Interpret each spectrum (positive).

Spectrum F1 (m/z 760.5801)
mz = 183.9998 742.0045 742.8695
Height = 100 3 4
annotation = [C3H7NO6P+] - -
Annotation: Tentatively the lipid PC 34:1 (C42H82NO8P, [M+H]+). (p = 0.57). Elutes at 4384 s.

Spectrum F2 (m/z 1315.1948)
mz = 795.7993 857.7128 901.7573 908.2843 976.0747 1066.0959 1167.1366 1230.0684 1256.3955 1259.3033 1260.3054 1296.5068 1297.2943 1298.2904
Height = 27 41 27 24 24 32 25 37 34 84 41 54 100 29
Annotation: Ion formula probably C90H156NO4+. This ion alone may not settle the call. Elutes at 4385 s.

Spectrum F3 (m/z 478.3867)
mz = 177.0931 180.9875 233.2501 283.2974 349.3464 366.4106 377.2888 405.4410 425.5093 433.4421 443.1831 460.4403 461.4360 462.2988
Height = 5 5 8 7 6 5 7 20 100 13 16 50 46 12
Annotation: Ion formula probably C29H52NO4+. Much of the strong signal is not assigned to this ion. Elutes at 4386 s.

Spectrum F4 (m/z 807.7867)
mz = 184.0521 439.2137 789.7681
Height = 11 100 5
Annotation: Ion formula probably C51H103N2O4+. This ion alone may not settle the call. Elutes at 4393 s.

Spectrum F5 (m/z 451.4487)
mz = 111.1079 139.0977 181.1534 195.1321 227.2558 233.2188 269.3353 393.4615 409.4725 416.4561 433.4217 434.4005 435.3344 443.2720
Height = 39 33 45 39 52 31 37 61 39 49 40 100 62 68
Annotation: Ion formula probably C30H59O2+. This scan alone may not settle the call. Elutes at 4395 s.

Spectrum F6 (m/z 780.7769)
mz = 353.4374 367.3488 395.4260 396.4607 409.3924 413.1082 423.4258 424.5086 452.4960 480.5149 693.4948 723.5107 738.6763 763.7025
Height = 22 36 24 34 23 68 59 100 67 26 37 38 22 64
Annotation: Ion formula probably C50H102NO4+. This scan alone may not settle the call. Much of the strong signal is not assigned to this ion. Elutes at 4402 s.

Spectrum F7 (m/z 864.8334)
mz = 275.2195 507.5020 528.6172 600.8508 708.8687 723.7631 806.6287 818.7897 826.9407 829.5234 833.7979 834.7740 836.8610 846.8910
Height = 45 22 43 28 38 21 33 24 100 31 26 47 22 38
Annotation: Ion formula probably C55H110NO5+. Elutes at 4403 s.

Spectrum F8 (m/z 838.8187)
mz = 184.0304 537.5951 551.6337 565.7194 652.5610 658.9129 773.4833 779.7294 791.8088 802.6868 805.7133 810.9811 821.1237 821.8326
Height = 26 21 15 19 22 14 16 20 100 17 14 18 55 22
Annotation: Ion formula probably C53H108NO5+. Elutes at 4405 s.

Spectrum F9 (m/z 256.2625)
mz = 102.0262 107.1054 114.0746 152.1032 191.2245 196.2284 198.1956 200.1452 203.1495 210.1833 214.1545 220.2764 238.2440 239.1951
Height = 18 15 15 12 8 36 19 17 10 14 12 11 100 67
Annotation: Ion formula probably C16H34NO+. This scan alone may not settle the call. Elutes at 4407 s.

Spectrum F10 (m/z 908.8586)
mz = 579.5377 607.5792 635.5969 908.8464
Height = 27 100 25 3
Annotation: Composition C57H114NO6+; not identified further. Elutes at 4410 s.

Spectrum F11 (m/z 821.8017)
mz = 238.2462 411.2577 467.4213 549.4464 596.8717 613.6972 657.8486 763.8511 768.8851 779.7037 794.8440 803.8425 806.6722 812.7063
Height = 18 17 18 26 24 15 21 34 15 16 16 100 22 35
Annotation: Ion formula probably C52H105N2O4+. This ion alone may not settle the call. Elutes at 4411 s.

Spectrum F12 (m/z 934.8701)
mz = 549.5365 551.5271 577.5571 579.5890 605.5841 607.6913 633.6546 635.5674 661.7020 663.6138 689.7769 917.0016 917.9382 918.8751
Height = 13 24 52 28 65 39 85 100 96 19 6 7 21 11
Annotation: Ion formula probably C59H116NO6+. This scan alone may not settle the call. Elutes at 4412 s.

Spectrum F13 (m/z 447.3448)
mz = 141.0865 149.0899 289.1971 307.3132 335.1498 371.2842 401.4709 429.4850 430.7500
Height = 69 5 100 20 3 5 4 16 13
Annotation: Ion formula probably C28H47O4+. Much of the strong signal is not assigned to this ion. Elutes at 4417 s.

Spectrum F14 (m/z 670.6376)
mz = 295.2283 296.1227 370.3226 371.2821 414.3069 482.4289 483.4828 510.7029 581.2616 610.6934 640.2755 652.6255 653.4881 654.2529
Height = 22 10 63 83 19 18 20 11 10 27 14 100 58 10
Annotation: Ion formula probably C45H82NO2+. The selected precursor is its M+2 isotope peak. Elutes at 4418 s.

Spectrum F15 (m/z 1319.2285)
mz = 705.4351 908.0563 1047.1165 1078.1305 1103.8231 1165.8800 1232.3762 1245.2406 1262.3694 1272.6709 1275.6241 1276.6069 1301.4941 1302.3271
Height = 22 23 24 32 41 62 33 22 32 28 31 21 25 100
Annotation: Ion formula probably C90H160NO4+. This ion alone may not settle the call. Much of the strong signal is not assigned to this ion. Elutes at 4421 s.

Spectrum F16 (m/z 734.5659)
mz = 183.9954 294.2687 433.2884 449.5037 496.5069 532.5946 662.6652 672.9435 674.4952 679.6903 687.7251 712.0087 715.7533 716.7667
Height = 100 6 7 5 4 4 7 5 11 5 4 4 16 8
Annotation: Composition C40H81NO8P+; not identified further. This scan alone may not settle the call. Elutes at 4423 s.

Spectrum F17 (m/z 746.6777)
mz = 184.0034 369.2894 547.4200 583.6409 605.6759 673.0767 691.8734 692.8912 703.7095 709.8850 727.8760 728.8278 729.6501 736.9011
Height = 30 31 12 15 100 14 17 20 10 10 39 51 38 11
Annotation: Ion formula probably C51H88NO2+. Elutes at 4436 s.

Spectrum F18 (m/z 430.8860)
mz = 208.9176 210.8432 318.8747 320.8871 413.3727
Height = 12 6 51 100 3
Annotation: Likely inorganic or metal-containing ion. This scan alone may not settle the call. (p = 0.78). Elutes at 4439 s.

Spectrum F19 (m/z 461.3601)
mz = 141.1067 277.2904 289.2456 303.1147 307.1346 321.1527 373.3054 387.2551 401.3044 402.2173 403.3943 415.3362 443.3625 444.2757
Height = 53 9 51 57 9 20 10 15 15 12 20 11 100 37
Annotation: Ion formula probably C29H49O4+. This scan alone may not settle the call. Much of the strong signal is not assigned to this ion. Elutes at 4440 s.

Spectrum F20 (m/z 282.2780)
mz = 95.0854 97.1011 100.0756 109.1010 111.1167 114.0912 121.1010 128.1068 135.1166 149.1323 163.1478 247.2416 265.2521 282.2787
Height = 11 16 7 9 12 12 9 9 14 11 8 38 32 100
annotation = [C7H11+ loss of C11H25NO] [C7H13+ loss of C11H23NO] [C5H10NO+ loss of C13H26] [C8H13+ loss of C10H23NO] [C8H15+ loss of C10H21NO] [C6H12NO+ loss of C12H24] [C9H13+ loss of C9H23NO] [C7H14NO+ loss of C11H22] [C10H15+ loss of C8H21NO] [C11H17+ loss of C7H19NO] - [C18H31+ loss of H2O + NH3] [C18H33O+ loss of NH3] [precursor]
Annotation: Tentatively the lipid FA 18:1 amide (C18H35NO, [M+H]+). (p = 0.53). Elutes at 4441 s.

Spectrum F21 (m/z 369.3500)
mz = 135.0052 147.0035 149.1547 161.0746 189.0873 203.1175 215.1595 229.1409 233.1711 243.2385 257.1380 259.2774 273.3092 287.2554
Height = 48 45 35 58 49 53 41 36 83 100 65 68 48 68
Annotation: Composition C27H45+; not identified further. This scan alone may not settle the call. Much of the strong signal is not assigned to this ion. Elutes at 4443 s.

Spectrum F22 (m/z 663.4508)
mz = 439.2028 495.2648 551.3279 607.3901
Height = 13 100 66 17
annotation = [C26H32O4P+] [C30H40O4P+ loss of C12H24] [C34H48O4P+ loss of C8H16] [C38H56O4P+ loss of C4H8]
Annotation: [M+H]+ of C42H63O4P, probably Tris(2,4-di-tert-butylphenyl)phosphate, CC(C)(C)c1ccc(OP(=O)(Oc2ccc(C(C)(C)C)cc2C(C)(C)C)Oc2ccc(C(C)(C)C)cc2C(C)(C)C)c(C(C)(C)C)c1. (p = 0.80). Elutes at 4443 s.
Structure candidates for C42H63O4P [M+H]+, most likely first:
  Tris(2,4-di-tert-butylphenyl)phosphate, CC(C)(C)c1ccc(OP(=O)(Oc2ccc(C(C)(C)C)cc2C(C)(C)C)Oc2ccc(C(C)(C)C)cc2C(C)(C)C)c(C(C)(C)C)c1 (0.80)
  tris(3,5-ditert-butylphenyl) phosphate, CC(C)(C)c1cc(OP(=O)(Oc2cc(C(C)(C)C)cc(C(C)(C)C)c2)Oc2cc(C(C)(C)C)cc(C(C)(C)C)c2)cc(C(C)(C)C)c1 (0.04)
  not listed (0.16)

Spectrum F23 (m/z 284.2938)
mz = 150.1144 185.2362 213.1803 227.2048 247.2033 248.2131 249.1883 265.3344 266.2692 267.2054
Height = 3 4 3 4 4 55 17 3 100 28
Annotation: Ion formula probably C18H38NO+. This scan alone may not settle the call. Much of the strong signal is not assigned to this ion. Elutes at 4450 s.

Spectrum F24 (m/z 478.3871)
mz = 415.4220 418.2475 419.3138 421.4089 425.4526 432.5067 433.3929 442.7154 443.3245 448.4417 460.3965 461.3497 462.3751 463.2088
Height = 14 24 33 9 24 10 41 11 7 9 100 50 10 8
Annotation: Ion formula probably C29H52NO4+. Elutes at 4453 s.

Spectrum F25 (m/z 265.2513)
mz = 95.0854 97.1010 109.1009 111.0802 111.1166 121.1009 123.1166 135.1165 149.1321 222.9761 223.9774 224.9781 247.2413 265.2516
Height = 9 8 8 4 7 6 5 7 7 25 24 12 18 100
annotation = [C7H11+ loss of C11H22O] [C7H13+ loss of C11H20O] [C8H13+ loss of C10H20O] [C7H11O+ loss of C11H22] [C8H15+ loss of C10H18O] [C9H13+ loss of C9H20O] [C9H15+ loss of C9H18O] [C10H15+ loss of C8H18O] [C11H17+ loss of C7H16O] - - - [C18H31+ loss of H2O] [precursor]
Annotation: Composition C18H33O+; not identified further. Likely class: Fatty Acyls. (p = 1.00). Elutes at 4458 s.

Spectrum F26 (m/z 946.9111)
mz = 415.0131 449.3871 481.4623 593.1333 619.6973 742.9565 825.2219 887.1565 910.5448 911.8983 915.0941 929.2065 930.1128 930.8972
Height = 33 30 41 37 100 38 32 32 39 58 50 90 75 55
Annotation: Ion formula probably C61H120NO5+. Elutes at 4467 s.

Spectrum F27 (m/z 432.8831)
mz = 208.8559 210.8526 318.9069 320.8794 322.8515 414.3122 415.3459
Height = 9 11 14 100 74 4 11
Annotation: Likely inorganic or metal-containing ion. This scan alone may not settle the call. (p = 0.78). Elutes at 4475 s.

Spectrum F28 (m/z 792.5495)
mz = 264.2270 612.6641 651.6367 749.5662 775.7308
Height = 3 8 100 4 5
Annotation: Ion formula probably C45H79NO8P+. Much of the strong signal is not assigned to this ion. Elutes at 4476 s.

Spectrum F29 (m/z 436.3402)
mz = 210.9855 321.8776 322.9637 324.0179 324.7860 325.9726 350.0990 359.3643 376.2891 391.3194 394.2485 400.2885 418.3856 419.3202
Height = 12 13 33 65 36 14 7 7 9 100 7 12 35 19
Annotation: Ion formula probably C26H46NO4+. Much of the strong signal is not assigned to this ion. Elutes at 4479 s.

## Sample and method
Species: Mus musculus
Acquired on: LTQ Orbitrap Velos
This injection: extract: MPLEx chloroform/methanol, lipid phase; treatment: wild-type West Nile virus; method: LC-MS/MS lipidomics, positive mode, C18 150 mm; strain: C57BL/6J; material: brain cortex; time: 6 days
Title: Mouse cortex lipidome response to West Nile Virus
